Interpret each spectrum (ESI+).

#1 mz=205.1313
strong (>30%): 178.1205 [C9H17NNaO+ (loss of HCN)] 205.1314 [C10H18N2NaO+ precursor]
medium (5-30%): 90.9768 109.0648 [C7H9O+ (loss of C3H9N2Na)] 179.1237
weak (<5%): 69.0705 [C5H9+] 73.0289 85.0287 86.0965 [C5H12N+] 87.0442 99.9847 109.1012 [C8H13+ (loss of C2H5N2NaO)] 113.0592 116.0530 123.0809 [C8H11O+ (loss of C2H7N2Na)] 139.9794 169.0864
Result: The ion is C10H18N2NaO+. A better scan would help confirm this. It comes off at 184 s.

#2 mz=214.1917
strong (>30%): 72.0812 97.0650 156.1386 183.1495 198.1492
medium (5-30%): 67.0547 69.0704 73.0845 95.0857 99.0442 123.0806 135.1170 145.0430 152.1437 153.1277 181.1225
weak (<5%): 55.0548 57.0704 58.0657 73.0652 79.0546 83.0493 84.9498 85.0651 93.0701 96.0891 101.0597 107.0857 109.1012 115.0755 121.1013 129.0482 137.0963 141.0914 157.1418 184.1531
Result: Precursor loses CH5N to 183.1495. Low-mass fragments fit 156.1386 C9H18NO+, 153.1277 C10H17O+, 152.1437 C10H18N+, 97.0650 C6H9O+, 95.0857 C7H11+, 72.0812 C4H10N+, 69.0704 C5H9+, 67.0547 C5H7+. It comes off at 185 s.

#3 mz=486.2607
strong (>30%): 177.0549 [C10H9O3+] 265.1552 [C14H21N2O3+]
medium (5-30%): 145.0287 [C9H5O2+] 178.0583
weak (<5%): 72.0812 89.1075 117.0337 146.0320 248.1286 [C14H18NO3+] 266.1585 291.1343 441.2020 [C24H29N2O6+ (loss of C2H7N)] 442.2073
Result: Best ion formula, uncertain: C26H36N3O6+. Another ion of the same compound would help confirm this. It comes off at 190 s.

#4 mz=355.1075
strong (>30%): 90.9768 144.0811 [C10H10N+] 220.9348 259.1193 [C13H15N4O2+ (loss of CH4O3S)] 305.0708 [C13H13N4O3S+ (loss of CH6O2)]
medium (5-30%): 126.0440 126.8904 129.9665 200.0821 [C11H10N3O+] 229.0740 242.0927 [C13H12N3O2+] 243.0880 [C12H11N4O2+] 243.7985 244.0956 257.1036 [C13H13N4O2+ (loss of CH6O3S)] 260.1228 288.9228
weak (<5%): 50.9380 53.9025 58.9740
Result: Likely formula C14H18N4O5S ([M+H]+, ion C14H19N4O5S+). A better scan would help confirm this. It comes off at 217 s.

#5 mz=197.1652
strong (>30%): 58.0657 [C3H8N+] 62.9822 95.0857 [C7H11+] 154.1590 [C10H20N+ (loss of HNCO)] 197.1651 [C11H21N2O+ precursor]
medium (5-30%): 50.0034 [C3N+] 57.0705 [C4H9+] 67.0547 [C5H7+] 69.0703 [C5H9+] 71.0493 [C4H7O+] 73.0401 [C2H5N2O+] 79.0545 [C6H7+] 81.0701 [C6H9+] 83.0857 [C6H11+] 90.9769 97.0651 [C6H9O+] 98.0965 [C6H12N+ (loss of C5H9NO)] 106.9918 107.0857 [C8H11+ (loss of C3H10N2O)] 109.1014 [C8H13+ (loss of C3H8N2O)] 111.0808 [C7H11O+ (loss of C4H10N2)] 113.0713 [C5H9N2O+ (loss of C6H12)] 121.1013 [C9H13+ (loss of C2H8N2O)] 123.0804 [C8H11O+ (loss of C3H10N2)] 133.1016 [C10H13+ (loss of CH8N2O)] 135.1173 [C10H15+ (loss of CH6N2O)] 137.0963 [C9H13O+ (loss of C2H8N2)] 137.1328 [C10H17+ (loss of CH4N2O)] 139.0755 140.1069 [C8H14NO+ (loss of C3H7N)] 140.1433 [C9H18N+ (loss of C2H3NO)] 153.1387 [C9H17N2+ (loss of C2H4O)] 154.1534 158.0031 163.1487 181.1590
Result: Best ion formula, uncertain: C11H21N2O+. It comes off at 219 s.
Ranked candidates for C11H20N2O [M+H]+: [3-(aminomethyl)-3,5,5-trimethylcyclohexyl] cyanate, CC1(C)CC(OC#N)CC(C)(CN)C1 0.21; other 0.79

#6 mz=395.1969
strong (>30%): 177.0548 [C10H9O3+]
medium (5-30%): 56.0638 67.0547 [C5H7+] 70.0655 [C4H8N+] 79.0546 [C6H7+] 87.0918 [C4H11N2+] 95.0855 [C7H11+] 111.9743 128.9669 135.0808 [C9H11O+] 144.8419 145.0291 [C9H5O2+] 178.0582 189.1118 [C9H17O4+] 204.7744 205.8108 219.1494 [C13H19N2O+] 273.1838 317.8413 388.0369
Result: Likely formula C23H26N2O4 ([M+H]+, ion C23H27N2O4+). It comes off at 221 s.

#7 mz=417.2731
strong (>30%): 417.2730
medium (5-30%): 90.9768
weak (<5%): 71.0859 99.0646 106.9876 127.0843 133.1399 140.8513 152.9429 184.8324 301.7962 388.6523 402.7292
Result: The ion is C22H38N2NaO4+. Another ion of the same compound would help confirm this. It comes off at 223 s.

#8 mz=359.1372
strong (>30%): 105.0336 [C7H5O+] 163.0756 [C10H11O2+] 359.1371 [C20H20N2NaO3+ precursor]
medium (5-30%): 164.0790
weak (<5%): 72.0811 81.0702 90.9767 91.8925 106.0370 107.0856 109.1014 139.1250 154.9088 184.2366 188.0929 195.0413 324.2894 341.2484 341.3168
Result: [M+Na]+ of C20H20N2O3, probably COc1cc(C=CC(=O)NCCc2c[nH]c3ccccc23)ccc1O. Another ion of the same compound would help confirm this. It comes off at 229 s.

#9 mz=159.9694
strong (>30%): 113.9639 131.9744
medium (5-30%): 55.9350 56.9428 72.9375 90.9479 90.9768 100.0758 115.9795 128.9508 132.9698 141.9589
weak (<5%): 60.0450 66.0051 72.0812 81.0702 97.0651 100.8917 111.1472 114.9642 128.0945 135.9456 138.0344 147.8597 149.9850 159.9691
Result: Reads as inorganic or metal-containing ion. It comes off at 234 s.

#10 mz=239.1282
strong (>30%): 59.0497 [C3H7O+] 105.0337 [C7H5O+] 149.0602 [C9H9O2+ (loss of C4H10O2)] 163.0756 [C10H11O2+ (loss of C3H8O2)]
medium (5-30%): 60.0813 67.0547 [C5H7+] 69.0703 [C5H9+] 73.0400 81.0702 [C6H9+] 89.0598 [C4H9O2+] 90.9768 93.0700 [C7H9+] 95.0857 [C7H11+] 97.0650 [C6H9O+] 97.1015 [C7H13+] 99.8971 106.0370 107.0856 [C8H11+] 109.0650 [C7H9O+] 109.1013 [C8H13+] 121.1013 [C9H13+] 123.0807 [C8H11O+] 135.1171 [C10H15+] 137.0600 [C8H9O2+] 146.0601 147.0680 164.0793 181.0500 [C9H9O4+ (loss of C4H10)] 194.1904 198.9407
weak (<5%): 57.9675
Result: Best ion formula, uncertain: C13H19O4+. It comes off at 235 s.

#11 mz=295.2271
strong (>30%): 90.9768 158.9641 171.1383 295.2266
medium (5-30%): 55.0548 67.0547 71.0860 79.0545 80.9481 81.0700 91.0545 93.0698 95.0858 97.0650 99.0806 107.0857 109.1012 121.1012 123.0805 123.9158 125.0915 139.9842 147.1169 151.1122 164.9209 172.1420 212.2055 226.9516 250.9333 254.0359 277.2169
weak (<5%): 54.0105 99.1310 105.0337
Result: The ion is C18H31O3+. It comes off at 236 s.

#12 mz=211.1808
strong (>30%): 72.0812 [C4H10N+] 100.1122 [C6H14N+] 149.0600
medium (5-30%): 67.0547 [C5H7+] 69.0703 [C5H9+] 81.0701 [C6H9+] 83.0858 [C6H11+] 85.1014 [C6H13+] 95.0856 [C7H11+] 105.0337 [C7H5O+] 109.1014 [C8H13+] 119.0858 [C9H11+ (loss of C3H12N2O)] 123.0807 [C8H11O+ (loss of C4H12N2)] 150.0633 184.1700 [C11H22NO+ (loss of HCN)]
weak (<5%): 55.0548 [C4H7+] 57.0704 [C4H9+] 73.0845 80.9480 88.9527 93.0702 97.1014 100.0757 105.0699 106.0371 107.0856 133.1014 [C10H13+ (loss of C2H10N2O)] 135.1169 137.0963 151.1120 151.1483 153.0914 165.1279 175.1485 193.1586 211.1808 [C12H23N2O+ precursor]
Result: Likely formula C12H22N2O ([M+H]+, ion C12H23N2O+). It comes off at 238 s.

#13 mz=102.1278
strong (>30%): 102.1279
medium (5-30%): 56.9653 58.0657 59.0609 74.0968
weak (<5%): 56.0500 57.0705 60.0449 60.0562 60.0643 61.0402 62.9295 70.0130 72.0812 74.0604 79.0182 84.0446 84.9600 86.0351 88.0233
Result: Likely formula C6H15N ([M+H]+, ion C6H16N+). It comes off at 240 s.

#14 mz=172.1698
strong (>30%): 100.1122 [C6H14N+ (loss of C4H8O)] 172.1698 [C10H22NO+ precursor]
medium (5-30%): 60.0449 [C2H6NO+] 67.0547 [C5H7+] 89.0710 95.0856 [C7H11+ (loss of C3H11NO)] 101.1155 109.1013 [C8H13+ (loss of C2H9NO)] 116.1071 [C6H14NO+ (loss of C4H8)] 128.1435 [C8H18N+ (loss of C2H4O)] 130.1594 [C8H20N+ (loss of C2H2O)] 130.9667 148.9772 149.9405
weak (<5%): 55.0548 [C4H7+] 72.0448 [C3H6NO+] 72.0811 81.0701 83.0857 [C6H11+ (loss of C4H11NO)] 86.0965 89.0342 111.0805 130.0863 131.9301 145.9347
Result: Likely formula C10H21NO ([M+H]+, ion C10H22NO+). It comes off at 244 s.

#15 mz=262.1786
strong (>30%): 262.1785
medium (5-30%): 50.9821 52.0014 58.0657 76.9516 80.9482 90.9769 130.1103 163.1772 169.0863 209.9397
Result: Best ion formula, uncertain: C14H25NNaO2+. Another ion of the same compound would help confirm this. It comes off at 245 s.

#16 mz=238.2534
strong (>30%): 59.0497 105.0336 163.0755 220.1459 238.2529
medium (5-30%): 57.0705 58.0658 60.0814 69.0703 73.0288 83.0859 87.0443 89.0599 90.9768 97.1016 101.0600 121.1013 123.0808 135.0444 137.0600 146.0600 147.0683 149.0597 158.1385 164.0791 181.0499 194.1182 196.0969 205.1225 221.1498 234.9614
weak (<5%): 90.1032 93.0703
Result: Low-mass fragments fit 97.1016 C7H13+, 83.0859 C6H11+, 69.0703 C5H9+. It comes off at 254 s.

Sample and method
Species: Mus musculus
Acquired on: Q Exactive
Material: feces
Method: C18 positive mode DDA Q Exactive
Dataset: Maternal Infant Mouse Antibiotics
Keywords: antibiotics, milk
Accession: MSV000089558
